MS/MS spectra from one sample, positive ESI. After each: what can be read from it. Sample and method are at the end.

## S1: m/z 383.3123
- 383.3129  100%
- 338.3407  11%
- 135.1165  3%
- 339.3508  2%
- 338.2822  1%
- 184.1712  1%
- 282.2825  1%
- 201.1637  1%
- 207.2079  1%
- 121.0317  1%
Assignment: Best ion formula, uncertain: C21H44NaO4+. This ion alone may not settle the call. Eluted at 7.7 min.

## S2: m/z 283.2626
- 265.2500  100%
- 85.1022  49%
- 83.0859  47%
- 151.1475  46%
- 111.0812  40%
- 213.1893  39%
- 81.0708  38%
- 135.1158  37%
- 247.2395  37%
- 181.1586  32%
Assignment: The ion is C18H35O2+. Eluted at 7.7 min.

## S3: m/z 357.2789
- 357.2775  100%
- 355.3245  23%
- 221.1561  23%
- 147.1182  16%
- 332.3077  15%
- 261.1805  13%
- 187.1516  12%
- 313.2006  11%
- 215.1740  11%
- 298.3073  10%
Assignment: Best ion formula, uncertain: C24H37O2+. This scan alone may not settle the call. Eluted at 7.8 min.

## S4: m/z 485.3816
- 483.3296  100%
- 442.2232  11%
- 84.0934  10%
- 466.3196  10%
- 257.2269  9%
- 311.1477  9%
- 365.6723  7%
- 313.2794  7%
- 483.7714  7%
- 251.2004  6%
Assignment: Best ion formula, uncertain: C28H53O6+. This scan alone may not settle the call. Much of the strong signal is not assigned to this ion. Eluted at 7.8 min.

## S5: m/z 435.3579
- 98.9839  100% "H4O4P+"
- 267.1696  14%
- 116.9912  13%
- 223.1145  7%
- 433.3498  7%
- 151.1423  6%
- 268.1710  6%
- 181.9702  6%
- 361.3308  5%
- 181.9999  5%
Assignment: [M+H]+ of C24H51O4P; best candidate, uncertain: Tris(2-ethylhexyl)phosphate, CCCCC(CC)COP(=O)(OCC(CC)CCCC)OCC(CC)CCCC. Likely class: Organic phosphoric acids and derivatives. This scan alone may not settle the call. Eluted at 7.9 min.
Ranked candidates for C24H51O4P [M+H]+: Tris(2-ethylhexyl)phosphate, CCCCC(CC)COP(=O)(OCC(CC)CCCC)OCC(CC)CCCC, p=0.53 | trioctyl phosphate, CCCCCCCCOP(=O)(OCCCCCCCC)OCCCCCCCC, p=0.06 | something else, p=0.41

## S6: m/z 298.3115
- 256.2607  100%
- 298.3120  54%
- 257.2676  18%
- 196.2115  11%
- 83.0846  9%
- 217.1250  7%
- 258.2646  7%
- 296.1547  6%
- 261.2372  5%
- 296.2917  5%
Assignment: The ion is C19H40NO+. This scan alone may not settle the call. Much of the strong signal is not assigned to this ion. Eluted at 7.9 min.

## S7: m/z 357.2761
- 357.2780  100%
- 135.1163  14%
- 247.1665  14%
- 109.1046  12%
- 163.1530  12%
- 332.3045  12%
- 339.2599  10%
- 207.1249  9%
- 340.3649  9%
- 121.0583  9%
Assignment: Best ion formula, uncertain: C22H38NaO2+. This ion alone may not settle the call. Eluted at 7.9 min.

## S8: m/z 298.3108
- 256.2627  100% "C16H34NO+ loss of C3H6"
- 298.3118  72% "C19H40NO+ (precursor)"
- 257.2628  13%
- 238.2493  5%
- 255.2236  3%
- 84.0886  2%
- 282.2397  2%
- 83.0827  2%
- 258.2705  2%
- 273.9122  2%
Assignment: [M+H]+ of C19H39NO; a weak lead is N-ethylheptadecanamide, CCCCCCCCCCCCCCCCC(=O)NCC or something close to it. Likely class: Fatty Acyls. This scan alone may not settle the call. Eluted at 7.9 min.

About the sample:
Source: Homo sapiens
MS platform: maXis impact HD
Study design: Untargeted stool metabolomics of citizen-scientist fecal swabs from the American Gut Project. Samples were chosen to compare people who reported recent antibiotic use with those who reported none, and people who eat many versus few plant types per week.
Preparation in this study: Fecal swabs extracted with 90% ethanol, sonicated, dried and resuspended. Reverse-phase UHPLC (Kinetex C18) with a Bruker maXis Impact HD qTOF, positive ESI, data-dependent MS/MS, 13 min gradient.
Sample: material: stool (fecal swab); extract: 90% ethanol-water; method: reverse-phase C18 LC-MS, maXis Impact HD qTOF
Project: American Gut Phase 1 - Metabolomics
Tags: human, stool, fecal, metabolome
